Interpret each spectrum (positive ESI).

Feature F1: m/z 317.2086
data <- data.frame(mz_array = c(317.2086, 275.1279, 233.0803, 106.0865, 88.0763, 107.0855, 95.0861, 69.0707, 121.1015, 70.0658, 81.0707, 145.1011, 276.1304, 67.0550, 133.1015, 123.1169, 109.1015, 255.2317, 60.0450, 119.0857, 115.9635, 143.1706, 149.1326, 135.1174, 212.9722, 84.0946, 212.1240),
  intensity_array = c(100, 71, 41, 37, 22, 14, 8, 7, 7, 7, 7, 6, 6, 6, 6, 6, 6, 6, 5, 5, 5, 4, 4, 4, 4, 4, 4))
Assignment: Fragments with one fitting formula: 149.1326 C11H17+, 135.1174 C10H15+, 123.1169 C9H15+, 119.0857 C9H11+, 109.1015 C8H13+, 107.0855 C8H11+, 106.0865 C4H12NO2+, 95.0861 C7H11+, 88.0763 C4H10NO+, 70.0658 C4H8N+, 67.0550 C5H7+, 60.0450 C2H6NO+. No formula scored well. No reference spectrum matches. It comes off at 5.9 min.

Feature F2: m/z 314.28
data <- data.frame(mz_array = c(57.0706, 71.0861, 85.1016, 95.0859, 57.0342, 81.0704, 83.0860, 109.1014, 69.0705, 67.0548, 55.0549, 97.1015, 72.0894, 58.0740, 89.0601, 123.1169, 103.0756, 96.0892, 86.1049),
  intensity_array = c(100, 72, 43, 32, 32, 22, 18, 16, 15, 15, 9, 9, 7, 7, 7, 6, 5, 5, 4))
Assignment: Fragments with one fitting formula: 123.1169 C9H15+, 109.1014 C8H13+, 97.1015 C7H13+, 95.0859 C7H11+, 89.0601 C4H9O2+, 85.1016 C6H13+, 83.0860 C6H11+, 81.0704 C6H9+, 71.0861 C5H11+, 69.0705 C5H9+, 67.0548 C5H7+, 57.0706 C4H9+, 57.0342 C3H5O+, 55.0549 C4H7+. No formula scored well. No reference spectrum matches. It comes off at 6.0 min.

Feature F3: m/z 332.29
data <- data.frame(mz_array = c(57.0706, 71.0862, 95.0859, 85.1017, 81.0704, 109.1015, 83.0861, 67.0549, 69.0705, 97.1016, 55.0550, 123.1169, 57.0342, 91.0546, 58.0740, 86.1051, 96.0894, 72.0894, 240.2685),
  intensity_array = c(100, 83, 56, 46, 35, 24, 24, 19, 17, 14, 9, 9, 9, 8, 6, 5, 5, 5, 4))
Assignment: Fragments with one fitting formula: 123.1169 C9H15+, 109.1015 C8H13+, 97.1016 C7H13+, 95.0859 C7H11+, 91.0546 C7H7+, 85.1017 C6H13+, 83.0861 C6H11+, 81.0704 C6H9+, 71.0862 C5H11+, 69.0705 C5H9+, 67.0549 C5H7+. No formula scored well. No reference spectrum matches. It comes off at 6.0 min.

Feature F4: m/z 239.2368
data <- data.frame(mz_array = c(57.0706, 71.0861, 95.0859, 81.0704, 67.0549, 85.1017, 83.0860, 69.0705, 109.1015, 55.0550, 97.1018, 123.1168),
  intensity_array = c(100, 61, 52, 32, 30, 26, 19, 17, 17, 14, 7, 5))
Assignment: Fragments with one fitting formula: 109.1015 C8H13+, 97.1018 C7H13+, 95.0859 C7H11+, 85.1017 C6H13+, 83.0860 C6H11+, 81.0704 C6H9+, 71.0861 C5H11+, 69.0705 C5H9+, 67.0549 C5H7+. No formula scored well. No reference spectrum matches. It comes off at 6.0 min.

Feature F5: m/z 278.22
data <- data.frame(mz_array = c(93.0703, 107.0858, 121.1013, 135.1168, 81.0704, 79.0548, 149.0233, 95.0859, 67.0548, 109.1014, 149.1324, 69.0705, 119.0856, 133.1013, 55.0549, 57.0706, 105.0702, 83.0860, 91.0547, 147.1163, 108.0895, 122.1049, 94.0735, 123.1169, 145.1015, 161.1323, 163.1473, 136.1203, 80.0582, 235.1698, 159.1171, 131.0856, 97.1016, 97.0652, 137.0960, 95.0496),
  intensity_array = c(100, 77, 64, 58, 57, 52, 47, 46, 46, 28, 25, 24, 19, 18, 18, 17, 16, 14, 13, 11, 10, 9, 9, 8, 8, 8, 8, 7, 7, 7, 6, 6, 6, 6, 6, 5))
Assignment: Best ion formula, uncertain: C18H29O2+. What was isolated is the M+1 isotope of that ion. It comes off at 6.0 min.

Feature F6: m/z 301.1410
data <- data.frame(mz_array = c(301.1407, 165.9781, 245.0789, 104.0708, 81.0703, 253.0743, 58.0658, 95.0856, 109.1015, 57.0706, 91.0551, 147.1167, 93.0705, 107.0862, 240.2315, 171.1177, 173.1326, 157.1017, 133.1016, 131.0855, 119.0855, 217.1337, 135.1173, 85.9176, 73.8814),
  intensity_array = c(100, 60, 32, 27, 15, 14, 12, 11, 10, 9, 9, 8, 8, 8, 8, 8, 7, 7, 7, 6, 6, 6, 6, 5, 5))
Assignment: Fragments with one fitting formula: 173.1326 C13H17+, 171.1177 C13H15+, 157.1017 C12H13+, 147.1167 C11H15+, 135.1173 C10H15+, 131.0855 C10H11+, 119.0855 C9H11+, 109.1015 C8H13+, 107.0862 C8H11+, 104.0708 C4H10NO2+, 95.0856 C7H11+, 93.0705 C7H9+, 81.0703 C6H9+, 58.0658 C3H8N+. No formula scored well. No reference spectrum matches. It comes off at 6.0 min.

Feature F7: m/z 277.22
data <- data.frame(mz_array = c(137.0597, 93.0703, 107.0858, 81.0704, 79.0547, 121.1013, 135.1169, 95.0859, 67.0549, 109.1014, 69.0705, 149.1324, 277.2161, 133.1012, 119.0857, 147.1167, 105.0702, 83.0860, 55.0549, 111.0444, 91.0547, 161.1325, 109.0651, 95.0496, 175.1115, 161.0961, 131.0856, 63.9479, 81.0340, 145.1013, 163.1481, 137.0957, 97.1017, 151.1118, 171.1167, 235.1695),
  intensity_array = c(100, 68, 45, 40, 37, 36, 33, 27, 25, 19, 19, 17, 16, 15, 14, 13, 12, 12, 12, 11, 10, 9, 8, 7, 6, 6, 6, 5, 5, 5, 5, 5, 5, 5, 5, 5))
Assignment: Fragments with one fitting formula: 69.0705 C5H9+, 67.0549 C5H7+. No formula scored well. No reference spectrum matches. It comes off at 6.1 min.

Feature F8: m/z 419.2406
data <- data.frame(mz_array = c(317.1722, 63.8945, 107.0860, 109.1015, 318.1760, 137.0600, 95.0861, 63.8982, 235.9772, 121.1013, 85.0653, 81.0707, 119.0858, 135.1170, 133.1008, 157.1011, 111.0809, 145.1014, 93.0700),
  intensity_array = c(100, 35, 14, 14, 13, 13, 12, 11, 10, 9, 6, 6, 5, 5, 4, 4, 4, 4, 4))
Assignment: Fragments with one fitting formula: 109.1015 C8H13+, 107.0860 C8H11+, 95.0861 C7H11+, 85.0653 C5H9O+. No formula scored well. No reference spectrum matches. It comes off at 6.1 min.

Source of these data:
Sample origin: Euphorbiaceae
MS platform: Q-Exactive Plus
Preparation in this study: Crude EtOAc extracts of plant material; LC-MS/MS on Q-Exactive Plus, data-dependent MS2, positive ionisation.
Extract: ethyl acetate
Setting: New Caledonia
Method: Q-Exactive Plus, ddMS2, positive mode
Material: plant crude extract
Data set: New Caledonian Euphorbiaceae part2
Repository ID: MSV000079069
